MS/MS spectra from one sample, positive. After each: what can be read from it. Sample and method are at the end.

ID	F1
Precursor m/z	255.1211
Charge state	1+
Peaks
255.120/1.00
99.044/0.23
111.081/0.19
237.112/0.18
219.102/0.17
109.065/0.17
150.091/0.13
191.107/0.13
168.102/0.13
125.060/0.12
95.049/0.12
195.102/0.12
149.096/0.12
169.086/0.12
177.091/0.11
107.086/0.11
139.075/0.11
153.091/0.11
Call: Tentative formulas, best first: C13H19O5+ 0.80. If right, neutral C13H18O5, [M+H]+. Under C13H19O5+: fragment formulas: 237.112 C13H17O4+, 219.102 C13H15O3+, 195.102 C11H15O3+, 191.107 C12H15O2+, 177.091 C11H13O2+, 169.086 C9H13O3+, 153.091 C9H13O2+, 149.096 C10H13O+, 139.075 C8H11O2+, 125.060 C7H9O2+, 111.081 C7H11O+, 109.065 C7H9O+, 107.086 C8H11+, 99.044 C5H7O2+, 95.049 C6H7O+. Observed at 1.9 min.

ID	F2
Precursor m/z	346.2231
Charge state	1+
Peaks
137.060/1.00 <C8H9O2+>
265.143/0.74 <C15H21O4+ (loss of C2H11NO2)>
283.153/0.66 <C15H23O5+ (loss of C2H9NO)>
299.091/0.45
149.060/0.41 <C9H9O2+>
99.044/0.40 <C5H7O2+>
151.039/0.37 <C8H7O3+>
193.050/0.35
181.050/0.34 <C9H9O4+>
293.174/0.34 <C17H25O4+ (loss of 2 H2O + NH3)>
109.065/0.31 <C7H9O+>
125.060/0.31 <C7H9O2+>
183.102/0.30 <C10H15O3+>
95.049/0.29 <C6H7O+>
123.044/0.29 <C7H7O2+>
123.081/0.29
147.044/0.28 <C9H7O2+>
329.101/0.27
Call: Ion C17H32NO6+, likely [M+NH4]+ of C17H28O6; structure open. Observed at 1.9 min.

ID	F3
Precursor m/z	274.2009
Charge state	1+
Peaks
215.128/1.00 <C11H19O4+ (loss of C3H9N)>
274.201/0.38 <precursor>
216.131/0.13
125.096/0.06
97.101/0.05 <C7H13+>
211.133/0.04
239.128/0.04
99.044/0.03
153.091/0.03
Call: Ion C14H28NO4+, likely [M]+ of C14H28NO4; structure open. Observed at 2.0 min.
Structure candidates for C14H28NO4 [M]+, most likely first: 2-(8-carboxyoctanoyloxy)ethyl-trimethylazanium, C[N+](C)(C)CCOC(=O)CCCCCCCC(=O)O (in silico) (11%); something else (89%)

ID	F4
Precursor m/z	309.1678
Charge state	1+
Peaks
309.167/1.00 <precursor>
99.044/0.16 <C5H7O2+>
123.080/0.14
59.050/0.13 <C3H7O+>
267.157/0.11 <C13H24NaO4+ (loss of C2H2O)>
109.065/0.11 <C7H9O+>
125.096/0.10
163.112/0.09 <C11H15O+>
125.060/0.09 <C7H9O2+>
71.049/0.08 <C4H7O+>
291.158/0.08 <C15H24NaO4+ (loss of H2O)>
95.049/0.08 <C6H7O+>
97.065/0.08 <C6H9O+>
107.086/0.08 <C8H11+>
135.081/0.08 <C9H11O+>
149.096/0.08 <C10H13O+>
121.101/0.08
109.101/0.07 <C8H13+>
Call: Ion C15H26NaO5+, likely [M+Na]+ of C15H26O5; structure open. This scan alone may not settle the call. Observed at 2.0 min.

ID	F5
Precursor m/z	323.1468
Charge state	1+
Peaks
323.146/1.00 <precursor>
305.136/0.06 <C15H22NaO5+ (loss of H2O)>
99.044/0.05 <C5H7O2+>
123.080/0.03
109.065/0.03 <C7H9O+>
59.050/0.03 <C3H7O+>
149.096/0.03 <C10H13O+>
125.096/0.03
135.081/0.03 <C9H11O+>
95.049/0.03 <C6H7O+>
107.086/0.03 <C8H11+>
93.070/0.02 <C7H9+>
97.065/0.02 <C6H9O+>
127.075/0.02 <C7H11O2+>
71.049/0.02 <C4H7O+>
95.086/0.02 <C7H11+>
177.091/0.02 <C11H13O2+>
153.091/0.02 <C9H13O2+>
Call: Ion C15H24NaO6+, likely [M+Na]+ of C15H24O6; structure open. Observed at 2.1 min.

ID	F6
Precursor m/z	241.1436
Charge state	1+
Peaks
99.044/1.00 <C5H7O2+>
125.096/0.29
107.086/0.27 <C8H11+>
71.049/0.17 <C4H7O+>
217.075/0.16
223.133/0.15 <C13H19O3+ (loss of H2O)>
163.112/0.14 <C11H15O+ (loss of C2H6O3)>
95.049/0.13 <C6H7O+>
123.080/0.13
205.122/0.11 <C13H17O2+ (loss of 2 H2O)>
135.080/0.10 <C9H11O+>
109.065/0.09 <C7H9O+>
165.091/0.09 <C10H13O2+ (loss of C3H8O2)>
97.065/0.09 <C6H9O+>
141.091/0.09 <C8H13O2+>
241.143/0.08 <precursor>
223.097/0.08
181.122/0.08 <C11H17O2+ (loss of C2H4O2)>
Call: Ion C13H21O4+, likely [M+H]+ of C13H20O4; structure open. Observed at 2.1 min.
Structure candidates for C13H20O4 [M+H]+, most likely first: 6,6-dimethylundecane-2,5,7,10-tetrone, CC(=O)CCC(=O)C(C)(C)C(=O)CCC(C)=O (in silico) (11%); something else (89%)

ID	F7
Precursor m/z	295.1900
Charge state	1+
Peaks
209.117/1.00 <C12H17O3+ (loss of C5H10O)>
125.060/0.33 <C7H9O2+>
127.112/0.25 <C8H15O+>
71.049/0.21 <C4H7O+>
139.112/0.19 <C9H15O+>
95.086/0.17 <C7H11+>
259.152/0.17
163.112/0.16 <C11H15O+>
191.106/0.16 <C12H15O2+>
121.101/0.16
93.070/0.14 <C7H9+>
210.121/0.13
155.107/0.13 <C9H15O2+>
149.096/0.12 <C10H13O+>
181.122/0.12 <C11H17O2+>
99.044/0.11 <C5H7O2+>
107.086/0.11 <C8H11+>
109.065/0.11 <C7H9O+>
Call: Ion C17H27O4+, likely [M+H]+ of C17H26O4; structure open. Observed at 2.1 min.

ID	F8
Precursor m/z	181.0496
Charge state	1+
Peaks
181.049/1.00 <precursor>
171.065/0.19
65.039/0.07 <C5H5+>
85.029/0.06 <C4H5O2+ (loss of C5H4O2)>
121.101/0.05
135.080/0.05
110.036/0.04 <C6H6O2+•>
95.049/0.04 <C6H7O+ (loss of C3H2O3)>
97.065/0.04 <C6H9O+ (loss of C3O3)>
67.055/0.04 <C5H7+>
163.075/0.04
136.075/0.04
125.060/0.04 <C7H9O2+ (loss of C2O2)>
93.070/0.03 <C7H9+ (loss of C2O4)>
153.055/0.03 <C8H9O3+ (loss of CO)>
111.044/0.03 <C6H7O2+ (loss of C3H2O2)>
107.086/0.03
142.026/0.03 <C6H6O4+•>
Call: Composition C9H9O4+; not identified further. Observed at 2.1 min.

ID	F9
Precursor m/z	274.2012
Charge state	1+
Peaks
239.128/1.00
274.201/0.85 <precursor>
153.091/0.84
221.118/0.81
86.060/0.61 <C4H8NO+>
99.044/0.61 <C5H7O2+>
257.137/0.59
183.102/0.53
109.065/0.52 <C7H9O+>
81.070/0.50 <C6H9+>
135.081/0.49 <C9H11O+>
141.091/0.44 <C8H13O2+>
123.080/0.44
119.086/0.43 <C9H11+>
175.112/0.42 <C12H15O+ (loss of C2H13NO3)>
209.118/0.42
107.086/0.42 <C8H11+>
125.096/0.41
Call: Ion formula probably C14H28NO4+. This scan alone may not settle the call. Observed at 2.2 min.

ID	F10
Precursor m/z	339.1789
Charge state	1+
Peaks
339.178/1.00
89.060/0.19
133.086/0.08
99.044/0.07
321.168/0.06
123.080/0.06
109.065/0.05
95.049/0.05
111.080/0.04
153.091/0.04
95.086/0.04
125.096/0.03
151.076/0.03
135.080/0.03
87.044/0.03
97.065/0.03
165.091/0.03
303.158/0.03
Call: Precursor loses H2O to 321.168, 2 H2O to 303.158. By mass alone: 95.086 C7H11+, 89.060 C4H9O2+, 87.044 C4H7O2+. Possible markers: 89.060 (polyethylene glycol unit). Observed at 2.2 min.

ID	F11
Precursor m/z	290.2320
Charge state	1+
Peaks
227.164/1.00 <C13H23O3+ (loss of C2H9NO)>
127.112/0.69 <C8H15O+>
209.154/0.54 <C13H21O2+ (loss of C2H11NO2)>
109.101/0.53 <C8H13+>
151.112/0.16 <C10H15O+>
228.168/0.15
191.143/0.13 <C13H19O+ (loss of C2H13NO3)>
123.080/0.13
133.101/0.10 <C10H13+>
99.044/0.09 <C5H7O2+>
71.049/0.08 <C4H7O+>
210.157/0.08
85.065/0.07 <C5H9O+>
149.132/0.07 <C11H17+>
167.143/0.07
173.132/0.06 <C13H17+>
128.115/0.06
127.075/0.05 <C7H11O2+>
Call: Ion C15H32NO4+, likely [M+NH4]+ of C15H28O4; structure open. Observed at 2.2 min.

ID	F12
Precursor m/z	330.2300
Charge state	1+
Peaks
283.121/1.00
121.028/0.84 <C7H5O2+>
301.132/0.83
209.117/0.64
229.075/0.50
151.075/0.44 <C9H11O2+>
99.044/0.44 <C5H7O2+>
137.060/0.39 <C8H9O2+>
125.060/0.32 <C7H9O2+>
109.065/0.29 <C7H9O+>
95.086/0.29 <C7H11+>
125.096/0.28
295.154/0.28
95.049/0.27 <C6H7O+>
123.080/0.27
277.143/0.25
107.086/0.25 <C8H11+>
127.075/0.25 <C7H11O2+>
Call: Ion formula probably C17H32NO5+. This scan alone may not settle the call. Observed at 2.2 min.
Structure candidates for C17H28O5 [M+NH4]+, most likely first: Arteether, CCOC1OC2OC3(C)CCC4C(C)CCC(C1C)C24OO3 (15%); something else (85%)

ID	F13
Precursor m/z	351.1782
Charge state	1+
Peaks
351.178/1.00 <precursor>
99.044/0.06 <C5H7O2+>
125.096/0.04
183.102/0.03 <C10H15O3+>
109.065/0.03 <C7H9O+>
123.080/0.03
59.050/0.03 <C3H7O+>
333.168/0.03 <C17H26NaO5+ (loss of H2O)>
333.206/0.03
293.174/0.02
149.096/0.02 <C10H13O+>
95.086/0.02 <C7H11+>
107.086/0.02 <C8H11+>
135.080/0.02 <C9H11O+>
95.049/0.02 <C6H7O+>
93.070/0.02 <C7H9+>
111.080/0.02 <C7H11O+>
165.091/0.02 <C10H13O2+>
Call: Ion C17H28NaO6+, likely [M+Na]+ of C17H28O6; structure open. Observed at 2.3 min.

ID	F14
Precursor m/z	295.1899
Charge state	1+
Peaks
59.050/1.00 <C3H7O+>
95.086/0.64 <C7H11+>
107.086/0.55 <C8H11+>
109.065/0.55 <C7H9O+>
167.143/0.55 <C11H19O+>
209.117/0.51 <C12H17O3+ (loss of C5H10O)>
149.133/0.50 <C11H17+>
93.070/0.49 <C7H9+>
71.049/0.49 <C4H7O+>
99.044/0.47 <C5H7O2+>
167.107/0.45 <C10H15O2+>
125.060/0.44 <C7H9O2+>
135.081/0.37 <C9H11O+>
123.080/0.37
95.049/0.36 <C6H7O+>
191.107/0.35 <C12H15O2+>
111.080/0.33 <C7H11O+>
121.101/0.33
Call: Ion C17H27O4+, likely [M+H]+ of C17H26O4; structure open. Observed at 2.3 min.

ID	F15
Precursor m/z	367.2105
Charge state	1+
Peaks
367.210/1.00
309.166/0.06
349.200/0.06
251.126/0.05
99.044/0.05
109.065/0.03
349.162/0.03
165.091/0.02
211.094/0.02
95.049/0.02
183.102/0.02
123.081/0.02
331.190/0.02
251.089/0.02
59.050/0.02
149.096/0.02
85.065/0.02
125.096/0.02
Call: Probably not a sample metabolite as such: magnesium adduct ion, MgC16H36O5Cl+. Observed at 2.3 min.

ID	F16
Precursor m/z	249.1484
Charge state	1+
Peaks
249.147/1.00 <precursor>
245.070/0.56
189.127/0.41 <C13H17O+ (loss of C2H4O2)>
231.138/0.41 <C15H19O2+ (loss of H2O)>
208.086/0.36
191.107/0.35 <C12H15O2+ (loss of C3H6O)>
125.096/0.28
107.086/0.26 <C8H11+>
99.044/0.25 <C5H7O2+>
149.096/0.24 <C10H13O+>
171.117/0.23 <C13H15+ (loss of C2H6O3)>
227.059/0.23
97.101/0.23 <C7H13+>
189.112/0.21
109.065/0.21 <C7H9O+>
123.080/0.21
135.080/0.21 <C9H11O+>
213.128/0.17 <C15H17O+ (loss of 2 H2O)>
Call: Composition C15H21O3+; not identified further. Observed at 2.3 min.

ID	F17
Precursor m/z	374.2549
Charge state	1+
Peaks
209.117/1.00
311.185/0.89 <C17H27O5+ (loss of C2H9NO)>
293.175/0.76 <C17H25O4+ (loss of C2H11NO2)>
99.044/0.57 <C5H7O2+>
125.096/0.43
125.060/0.36 <C7H9O2+>
153.091/0.35 <C9H13O2+>
109.065/0.34 <C7H9O+>
167.107/0.31 <C10H15O2+>
123.081/0.30
329.196/0.30 <C17H29O6+ (loss of C2H7N)>
95.049/0.29 <C6H7O+>
107.086/0.28 <C8H11+>
111.081/0.28 <C7H11O+>
95.086/0.27 <C7H11+>
321.169/0.27
149.096/0.26 <C10H13O+>
183.102/0.26 <C10H15O3+>
Call: Ion C19H36NO6+, likely [M+NH4]+ of C19H32O6; structure open. Observed at 2.4 min.

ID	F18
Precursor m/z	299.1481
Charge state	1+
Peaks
99.044/1.00 <C5H7O2+>
71.049/0.36 <C4H7O+>
107.049/0.25 <C7H7O+>
125.060/0.18 <C7H9O2+>
265.143/0.18
127.112/0.17 <C8H15O+>
95.049/0.14 <C6H7O+>
111.080/0.13 <C7H11O+>
83.086/0.13 <C6H11+>
195.102/0.13 <C11H15O3+>
95.086/0.12 <C7H11+>
97.065/0.12 <C6H9O+>
263.164/0.12
155.107/0.11 <C9H15O2+>
299.147/0.11 <precursor>
109.065/0.11 <C7H9O+>
93.070/0.11 <C7H9+>
81.070/0.11 <C6H9+>
Call: Ion C15H23O6+, likely [M+H]+ of C15H22O6; structure open. Observed at 2.4 min.

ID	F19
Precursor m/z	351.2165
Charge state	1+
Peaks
351.215/1.00 <precursor>
99.044/0.09 <C5H7O2+>
333.205/0.07 <C18H30NaO4+ (loss of H2O)>
333.167/0.05
109.065/0.05 <C7H9O+>
123.080/0.05
135.080/0.05 <C9H11O+>
125.096/0.04
149.096/0.04 <C10H13O+>
93.070/0.04 <C7H9+>
315.195/0.04
107.086/0.03 <C8H11+>
95.086/0.03 <C7H11+>
293.172/0.03 <C15H26NaO4+ (loss of C3H6O)>
121.065/0.03 <C8H9O+>
145.101/0.03 <C11H13+>
127.075/0.03 <C7H11O2+>
205.123/0.03
Call: Ion C18H32NaO5+, likely [M+Na]+ of C18H32O5; structure open. This scan alone may not settle the call. Observed at 2.4 min.
Structure candidates for C18H32O5 [M+Na]+, most likely first: 12-(5-ethyloxolan-2-yl)-7,12-dihydroxydodec-9-enoic acid, CCC1CCC(C(O)CC=CCC(O)CCCCCC(=O)O)O1 (11%); CCC(O)C1CC(O)C(CC=CCCCCCCCC(=O)O)O1 (4%); something else (85%)

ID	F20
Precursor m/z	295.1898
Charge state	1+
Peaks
153.091/1.00 <C9H13O2+>
197.012/0.75
211.133/0.65 <C12H19O3+ (loss of C5H8O)>
99.044/0.61 <C5H7O2+>
135.080/0.59 <C9H11O+>
95.086/0.46 <C7H11+>
193.122/0.46 <C12H17O2+>
267.054/0.42
107.086/0.41 <C8H11+>
109.065/0.40 <C7H9O+>
93.070/0.39 <C7H9+>
241.142/0.35 <C13H21O4+ (loss of C4H6)>
209.117/0.31 <C12H17O3+ (loss of C5H10O)>
125.060/0.31 <C7H9O2+>
121.101/0.31
123.080/0.30
203.128/0.29 <C10H19O4+ (loss of C7H8)>
259.151/0.27
Call: Ion C17H27O4+, likely [M+H]+ of C17H26O4; structure open. Observed at 2.5 min.

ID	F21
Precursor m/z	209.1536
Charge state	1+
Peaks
191.107/1.00
109.065/0.71 <C7H9O+>
145.101/0.69 <C11H13+ (loss of C2H8O2)>
163.112/0.67 <C11H15O+ (loss of C2H6O)>
99.044/0.54 <C5H7O2+>
99.080/0.37 <C6H11O+>
109.101/0.36 <C8H13+>
153.091/0.36 <C9H13O2+ (loss of C4H8)>
93.070/0.33 <C7H9+>
133.101/0.26 <C10H13+ (loss of C3H8O2)>
149.060/0.24
105.070/0.23 <C8H9+>
83.049/0.20 <C5H7O+>
71.049/0.19 <C4H7O+>
147.117/0.18 <C11H15+ (loss of C2H6O2)>
107.086/0.17 <C8H11+>
151.112/0.17 <C10H15O+ (loss of C3H6O)>
121.065/0.16 <C8H9O+ (loss of C5H12O)>
Call: Ion C13H21O2+, likely [M+H]+ of C13H20O2; structure open. Observed at 2.5 min.

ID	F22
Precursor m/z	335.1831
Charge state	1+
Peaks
335.182/1.00 <precursor>
181.049/0.18 <C9H9O4+>
99.044/0.11 <C5H7O2+>
125.096/0.08
59.050/0.07 <C3H7O+>
95.049/0.06 <C6H7O+>
85.065/0.06 <C5H9O+>
107.086/0.06 <C8H11+>
95.086/0.06 <C7H11+>
123.080/0.05
109.065/0.05 <C7H9O+>
71.049/0.05 <C4H7O+>
93.070/0.05 <C7H9+>
81.070/0.04 <C6H9+>
127.075/0.04 <C7H11O2+>
135.080/0.04 <C9H11O+>
97.065/0.04 <C6H9O+>
83.049/0.04 <C5H7O+>
Call: Ion C17H28NaO5+, likely [M+Na]+ of C17H28O5; structure open. This scan alone may not settle the call. Observed at 2.5 min.

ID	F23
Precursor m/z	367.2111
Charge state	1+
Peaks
99.044/1.00 <C5H7O2+>
367.210/0.49 <precursor>
59.050/0.44 <C3H7O+>
109.065/0.42 <C7H9O+>
165.091/0.40 <C10H13O2+>
123.080/0.26
71.049/0.25 <C4H7O+>
93.070/0.22 <C7H9+>
137.096/0.20 <C9H13O+>
125.060/0.19 <C7H9O2+>
183.102/0.19 <C10H15O3+>
95.049/0.15 <C6H7O+>
349.201/0.13 <C20H29O5+ (loss of H2O)>
107.086/0.13 <C8H11+>
127.075/0.13 <C7H11O2+>
95.086/0.13 <C7H11+>
99.080/0.13 <C6H11O+>
101.060/0.12 <C5H9O2+>
Call: Ion C20H31O6+, likely [M+H]+ of C20H30O6; structure open. This scan alone may not settle the call. Observed at 2.7 min.

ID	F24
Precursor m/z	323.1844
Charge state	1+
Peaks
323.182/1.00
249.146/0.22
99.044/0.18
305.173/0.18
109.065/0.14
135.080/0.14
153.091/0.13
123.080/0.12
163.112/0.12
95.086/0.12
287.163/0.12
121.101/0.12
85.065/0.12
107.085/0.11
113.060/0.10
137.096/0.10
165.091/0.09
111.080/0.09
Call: Tentative formulas, best first: C16H28NaO5+ 0.11. Precursor loses H2O to 305.173, 2 H2O to 287.163. By mass alone: 107.085 C8H11+, 95.086 C7H11+. Observed at 2.7 min.

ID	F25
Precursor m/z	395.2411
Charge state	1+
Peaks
125.096/1.00
99.044/0.74 <C5H7O2+>
127.112/0.60 <C8H15O+>
395.242/0.59 <precursor>
209.117/0.59 <C12H17O3+>
109.065/0.56 <C7H9O+>
107.086/0.52 <C8H11+>
95.086/0.51 <C7H11+>
123.080/0.51
93.070/0.45 <C7H9+>
135.080/0.44 <C9H11O+>
149.096/0.42 <C10H13O+>
155.107/0.41 <C9H15O2+>
153.091/0.40 <C9H13O2+>
95.049/0.40 <C6H7O+>
121.101/0.40
109.101/0.39 <C8H13+>
127.075/0.39 <C7H11O2+>
Call: Ion formula probably C22H35O6+. Observed at 2.7 min.

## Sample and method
Organism or sample type: Homo sapiens
Instrument: Q Exactive
Time: day 7
Material: arm skin swab
Method: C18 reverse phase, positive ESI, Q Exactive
Extract: ethanol-water (9:1)
